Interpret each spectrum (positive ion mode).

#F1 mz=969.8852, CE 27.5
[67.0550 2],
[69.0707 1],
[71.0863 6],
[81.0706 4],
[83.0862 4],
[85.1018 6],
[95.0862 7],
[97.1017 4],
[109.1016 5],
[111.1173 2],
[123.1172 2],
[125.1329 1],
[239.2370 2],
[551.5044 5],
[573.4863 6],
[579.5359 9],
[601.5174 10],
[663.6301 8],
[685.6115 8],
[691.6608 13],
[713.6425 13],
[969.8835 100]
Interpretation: Assigned ions: 691.6608 C43H88NaO4+, 685.6115 C43H82NaO4+, 573.4863 C35H66NaO4+, 95.0862 C7H11+. The ion is C61H118NaO6+. RT 1599 s.

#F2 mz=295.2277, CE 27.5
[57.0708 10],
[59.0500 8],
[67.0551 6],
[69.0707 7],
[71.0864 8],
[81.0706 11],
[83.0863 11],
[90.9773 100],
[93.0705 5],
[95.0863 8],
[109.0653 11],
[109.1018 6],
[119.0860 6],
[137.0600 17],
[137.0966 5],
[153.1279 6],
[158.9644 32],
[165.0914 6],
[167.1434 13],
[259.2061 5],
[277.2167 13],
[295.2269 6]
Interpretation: Assigned ions: 277.2167 C18H29O2+, 167.1434 C11H19O+, 137.0600 C8H9O2+. Ion C18H31O3+, likely [M+H]+ of C18H30O3; structure open. Some main peaks are unassigned, so the spectrum may be mixed. RT 1600 s.

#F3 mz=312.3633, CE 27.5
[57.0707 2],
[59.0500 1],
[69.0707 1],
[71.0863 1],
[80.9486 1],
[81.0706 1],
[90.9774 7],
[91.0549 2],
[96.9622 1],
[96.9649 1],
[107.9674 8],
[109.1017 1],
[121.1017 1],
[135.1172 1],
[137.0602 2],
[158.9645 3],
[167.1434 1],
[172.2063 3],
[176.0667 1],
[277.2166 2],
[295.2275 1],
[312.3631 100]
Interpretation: Low-mass fragments fit 172.2063 C11H26N+, 109.1017 C8H13+, 91.0549 C7H7+, 81.0706 C6H9+, 71.0863 C5H11+, 69.0707 C5H9+, 59.0500 C3H7O+, 57.0707 C4H9+. The spectrum may be mixed. RT 1605 s.

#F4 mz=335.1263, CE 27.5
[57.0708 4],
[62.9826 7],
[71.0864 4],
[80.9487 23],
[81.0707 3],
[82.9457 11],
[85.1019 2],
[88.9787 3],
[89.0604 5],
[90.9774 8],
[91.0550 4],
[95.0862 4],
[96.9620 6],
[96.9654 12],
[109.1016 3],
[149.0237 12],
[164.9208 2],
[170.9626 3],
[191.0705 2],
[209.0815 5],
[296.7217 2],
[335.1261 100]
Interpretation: The ion is C19H20NaO4+. This ion alone may not settle the call. RT 1606 s.

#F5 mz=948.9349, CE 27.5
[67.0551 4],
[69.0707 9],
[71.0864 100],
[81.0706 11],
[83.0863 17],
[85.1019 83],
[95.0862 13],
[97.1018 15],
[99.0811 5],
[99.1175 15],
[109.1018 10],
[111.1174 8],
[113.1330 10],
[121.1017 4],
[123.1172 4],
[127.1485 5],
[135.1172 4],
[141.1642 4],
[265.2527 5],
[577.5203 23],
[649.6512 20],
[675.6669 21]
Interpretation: Fragment formulas: 675.6669 C45H87O3+, 649.6512 C43H85O3+, 99.1175 C7H15+, 85.1019 C6H13+, 83.0863 C6H11+, 71.0864 C5H11+. Best ion formula, uncertain: C61H122NO5+. RT 1606 s.

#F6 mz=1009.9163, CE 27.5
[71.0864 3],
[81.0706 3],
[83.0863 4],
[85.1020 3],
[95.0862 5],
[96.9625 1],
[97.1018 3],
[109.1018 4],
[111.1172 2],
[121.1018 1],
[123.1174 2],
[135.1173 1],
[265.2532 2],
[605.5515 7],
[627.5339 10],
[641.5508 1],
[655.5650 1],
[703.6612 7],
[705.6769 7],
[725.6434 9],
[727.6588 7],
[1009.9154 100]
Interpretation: Best ion formula, uncertain: C64H122NaO6+. RT 1607 s.

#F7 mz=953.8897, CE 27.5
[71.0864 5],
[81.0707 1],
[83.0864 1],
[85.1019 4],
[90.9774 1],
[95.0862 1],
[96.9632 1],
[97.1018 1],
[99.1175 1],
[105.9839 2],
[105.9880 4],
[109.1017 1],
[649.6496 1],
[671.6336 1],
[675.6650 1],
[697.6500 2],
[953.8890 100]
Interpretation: Low-mass fragments fit 109.1017 C8H13+, 99.1175 C7H15+, 97.1018 C7H13+, 95.0862 C7H11+, 85.1019 C6H13+, 83.0864 C6H11+, 81.0707 C6H9+, 71.0864 C5H11+. RT 1607 s.

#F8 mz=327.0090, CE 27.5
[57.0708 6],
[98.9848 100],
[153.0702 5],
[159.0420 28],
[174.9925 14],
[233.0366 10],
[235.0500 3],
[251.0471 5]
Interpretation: Best ion formula, uncertain: C9H19Cl3O4P+. Class: Organic phosphoric acids and derivatives. The spectrum may be mixed. RT 1609 s.
Chance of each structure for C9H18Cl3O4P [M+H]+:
  Tris(1-chloro-2-propyl)phosphate, CC(CCl)OP(=O)(OC(C)CCl)OC(C)CCl: 30%
  Tris(2-chloropropyl) phosphate, CC(Cl)COP(=O)(OCC(C)Cl)OCC(C)Cl: 4%
  something else: 66%

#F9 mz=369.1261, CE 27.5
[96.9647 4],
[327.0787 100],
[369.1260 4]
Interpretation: [M+H]+ of C21H21O4P; best candidate, uncertain: 2-Isopropylphenyl diphenyl phosphate, CC(C)c1ccccc1OP(=O)(Oc1ccccc1)Oc1ccccc1. RT 1610 s.
Chance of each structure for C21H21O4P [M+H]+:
  2-Isopropylphenyl diphenyl phosphate, CC(C)c1ccccc1OP(=O)(Oc1ccccc1)Oc1ccccc1: 57%
  diphenyl (4-propan-2-ylphenyl) phosphate, CC(C)c1ccc(OP(=O)(Oc2ccccc2)Oc2ccccc2)cc1: 16%
  something else: 27%

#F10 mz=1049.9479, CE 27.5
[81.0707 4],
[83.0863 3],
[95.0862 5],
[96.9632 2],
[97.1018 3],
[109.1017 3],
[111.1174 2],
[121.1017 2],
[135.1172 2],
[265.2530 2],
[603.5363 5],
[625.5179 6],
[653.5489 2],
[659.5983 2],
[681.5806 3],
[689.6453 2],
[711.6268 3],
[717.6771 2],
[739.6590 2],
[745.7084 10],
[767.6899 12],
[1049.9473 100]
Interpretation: Peaks explained: 767.6899 C49H92NaO4+, 625.5179 C39H70NaO4+. Ion C67H126NaO6+, likely [M+Na]+ of C67H126O6; structure open. RT 1610 s.

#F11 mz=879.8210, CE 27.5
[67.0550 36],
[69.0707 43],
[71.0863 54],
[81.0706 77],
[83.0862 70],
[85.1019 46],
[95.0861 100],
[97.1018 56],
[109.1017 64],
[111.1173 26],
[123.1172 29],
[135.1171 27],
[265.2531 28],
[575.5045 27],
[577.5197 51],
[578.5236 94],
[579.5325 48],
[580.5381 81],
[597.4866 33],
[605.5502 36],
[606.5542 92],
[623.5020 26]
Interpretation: Low-mass fragments fit 109.1017 C8H13+, 97.1018 C7H13+, 95.0861 C7H11+, 85.1019 C6H13+, 83.0862 C6H11+, 81.0706 C6H9+, 71.0863 C5H11+, 69.0707 C5H9+. RT 1615 s.

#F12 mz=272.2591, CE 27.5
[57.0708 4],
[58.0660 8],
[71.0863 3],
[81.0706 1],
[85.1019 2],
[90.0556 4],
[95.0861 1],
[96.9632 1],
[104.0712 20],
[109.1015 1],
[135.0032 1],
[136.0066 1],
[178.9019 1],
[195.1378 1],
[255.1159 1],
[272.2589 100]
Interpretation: Fragments: 104.0712 C4H10NO2+, 90.0556 C3H8NO2+, 85.1019 C6H13+, 71.0863 C5H11+, 58.0660 C3H8N+, 57.0708 C4H9+. [M+H]+ of C16H33NO2; probably 2-(Dodecyldimethylammonio)acetate, CCCCCCCCCCCC[N+](C)(C)CC(=O)[O-] or a near isomer. Class: Carboxylic acids and derivatives. RT 1618 s.
Chance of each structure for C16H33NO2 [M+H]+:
  2-(Dodecyldimethylammonio)acetate, CCCCCCCCCCCC[N+](C)(C)CC(=O)[O-]: 70%
  something else: 30%

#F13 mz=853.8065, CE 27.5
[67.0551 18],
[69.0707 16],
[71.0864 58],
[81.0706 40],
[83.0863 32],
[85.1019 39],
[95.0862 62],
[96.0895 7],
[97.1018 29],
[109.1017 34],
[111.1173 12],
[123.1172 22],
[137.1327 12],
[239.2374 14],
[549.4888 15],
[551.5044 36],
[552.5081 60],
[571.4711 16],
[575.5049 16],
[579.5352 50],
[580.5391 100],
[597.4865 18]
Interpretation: Low-mass fragments fit 109.1017 C8H13+, 97.1018 C7H13+, 95.0862 C7H11+, 85.1019 C6H13+, 83.0863 C6H11+, 81.0706 C6H9+, 71.0864 C5H11+, 67.0551 C5H7+. RT 1619 s.

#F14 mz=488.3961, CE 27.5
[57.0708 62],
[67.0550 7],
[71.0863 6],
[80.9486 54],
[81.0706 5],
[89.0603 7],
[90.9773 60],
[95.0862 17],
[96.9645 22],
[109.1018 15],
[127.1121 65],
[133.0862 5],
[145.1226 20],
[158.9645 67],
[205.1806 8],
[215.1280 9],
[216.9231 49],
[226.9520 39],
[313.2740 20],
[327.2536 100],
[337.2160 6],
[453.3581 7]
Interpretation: Peaks explained: 327.2536 C19H35O4+, 127.1121 C8H15O+. Best ion formula, uncertain: C27H54NO6+. The spectrum may be mixed. RT 1619 s.

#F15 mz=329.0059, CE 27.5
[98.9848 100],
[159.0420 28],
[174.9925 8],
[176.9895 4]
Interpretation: Best ion formula, uncertain: C9H19Cl3O4P+. The selected precursor is its M+2 isotope peak. RT 1620 s.

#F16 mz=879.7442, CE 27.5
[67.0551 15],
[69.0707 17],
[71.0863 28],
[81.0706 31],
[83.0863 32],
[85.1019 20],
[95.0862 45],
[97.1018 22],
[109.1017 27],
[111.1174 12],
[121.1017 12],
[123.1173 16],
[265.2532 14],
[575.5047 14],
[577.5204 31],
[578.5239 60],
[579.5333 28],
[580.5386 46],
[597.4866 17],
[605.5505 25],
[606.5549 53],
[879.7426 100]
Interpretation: Best ion formula, uncertain: C55H100NaO6+. A better scan would help confirm this. The spectrum may be mixed. RT 1621 s.

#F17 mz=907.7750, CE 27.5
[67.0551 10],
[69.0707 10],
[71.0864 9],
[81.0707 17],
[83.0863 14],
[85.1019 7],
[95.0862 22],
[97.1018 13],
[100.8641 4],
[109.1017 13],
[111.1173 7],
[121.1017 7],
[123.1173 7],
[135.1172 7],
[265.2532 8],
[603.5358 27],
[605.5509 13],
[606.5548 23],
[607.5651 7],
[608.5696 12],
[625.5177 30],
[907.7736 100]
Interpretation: Assigned ions: 625.5177 C39H70NaO4+, 95.0862 C7H11+, 81.0707 C6H9+. Ion C57H104NaO6+, likely [M+Na]+ of C57H104O6; structure open. RT 1621 s.

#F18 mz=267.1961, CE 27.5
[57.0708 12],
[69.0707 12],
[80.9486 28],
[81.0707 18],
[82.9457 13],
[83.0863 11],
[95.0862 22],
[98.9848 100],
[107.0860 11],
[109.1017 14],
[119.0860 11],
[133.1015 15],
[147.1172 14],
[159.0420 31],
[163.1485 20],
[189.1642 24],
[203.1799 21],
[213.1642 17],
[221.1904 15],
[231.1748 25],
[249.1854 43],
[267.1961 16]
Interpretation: Neutral losses: H2O to 249.1854, 2 H2O to 231.1748, 3 H2O to 213.1642, CH2O2 + H2O to 203.1799. Assigned ions: 249.1854 C16H25O2+, 231.1748 C16H23O+, 189.1642 C14H21+, 95.0862 C7H11+. The ion is C16H27O3+. RT 1624 s.

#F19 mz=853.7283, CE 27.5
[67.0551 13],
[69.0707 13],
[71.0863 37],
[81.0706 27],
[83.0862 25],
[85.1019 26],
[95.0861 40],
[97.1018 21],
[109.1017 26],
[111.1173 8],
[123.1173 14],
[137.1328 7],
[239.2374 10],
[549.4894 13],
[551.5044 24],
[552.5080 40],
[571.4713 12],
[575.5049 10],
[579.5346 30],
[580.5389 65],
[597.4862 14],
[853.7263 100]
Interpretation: Assigned ions: 579.5346 C35H72NaO4+, 95.0861 C7H11+, 81.0706 C6H9+, 71.0863 C5H11+. Best ion formula, uncertain: C53H98NaO6+. RT 1627 s.

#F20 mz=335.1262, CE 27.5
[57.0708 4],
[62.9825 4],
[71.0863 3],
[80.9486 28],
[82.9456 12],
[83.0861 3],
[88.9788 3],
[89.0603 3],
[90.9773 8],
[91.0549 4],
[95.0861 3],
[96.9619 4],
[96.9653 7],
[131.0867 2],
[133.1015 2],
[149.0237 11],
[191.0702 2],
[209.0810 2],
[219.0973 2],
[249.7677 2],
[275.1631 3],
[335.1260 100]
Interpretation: The ion is C19H20NaO4+. This ion alone may not settle the call. RT 1628 s.

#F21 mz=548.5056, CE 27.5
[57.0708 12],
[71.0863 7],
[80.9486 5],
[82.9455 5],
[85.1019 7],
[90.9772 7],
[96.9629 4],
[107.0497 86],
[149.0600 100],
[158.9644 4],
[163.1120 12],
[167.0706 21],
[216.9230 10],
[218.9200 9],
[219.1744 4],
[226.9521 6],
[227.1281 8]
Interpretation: Peaks explained: 167.0706 C9H11O3+, 163.1120 C11H15O+, 149.0600 C9H9O2+, 107.0497 C7H7O+. [M+NH4]+ of C35H62O3; probably Irganox 1076, CCCCCCCCCCCCCCCCCCOC(=O)CCc1cc(C(C)(C)C)c(O)c(C(C)(C)C)c1 or a near isomer. Class: Fatty Acyls. RT 1629 s.
Chance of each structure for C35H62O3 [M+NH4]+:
  Irganox 1076, CCCCCCCCCCCCCCCCCCOC(=O)CCc1cc(C(C)(C)C)c(O)c(C(C)(C)C)c1: 83%
  something else: 17%

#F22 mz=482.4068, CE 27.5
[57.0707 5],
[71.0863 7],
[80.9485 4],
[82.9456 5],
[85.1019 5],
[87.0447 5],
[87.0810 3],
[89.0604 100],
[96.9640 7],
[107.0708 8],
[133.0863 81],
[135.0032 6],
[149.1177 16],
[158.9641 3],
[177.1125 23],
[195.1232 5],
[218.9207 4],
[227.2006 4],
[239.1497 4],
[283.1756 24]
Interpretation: Fragments: 283.1756 C12H27O7+, 195.1232 C8H19O5+, 107.0708 C4H11O3+, 71.0863 C5H11+. Ion C25H56NO7+, likely [M+NH4]+ of C25H52O7; structure open. RT 1630 s.
Chance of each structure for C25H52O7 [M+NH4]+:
  CCCCCCCCCCCCCOCCOCCOCCOCCOCCOCCO: 24%
  CCCCCCCCCCCC(C)OCCOCCOCCOCCOCCOCCO (in silico): 8%
  something else: 68%

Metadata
Source: Homo sapiens
Acquired on: Thermo Q Exactive Orbitrap
Study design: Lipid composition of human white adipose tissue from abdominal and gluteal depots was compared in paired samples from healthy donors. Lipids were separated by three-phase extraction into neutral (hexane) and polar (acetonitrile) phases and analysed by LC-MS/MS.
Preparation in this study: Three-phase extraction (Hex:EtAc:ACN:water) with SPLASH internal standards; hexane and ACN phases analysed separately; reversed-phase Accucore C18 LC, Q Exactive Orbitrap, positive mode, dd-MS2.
Run details: extract: hexane phase (neutral lipids); clinical group: healthy; material: adipose tissue; sample source: Abdominal WAT
Data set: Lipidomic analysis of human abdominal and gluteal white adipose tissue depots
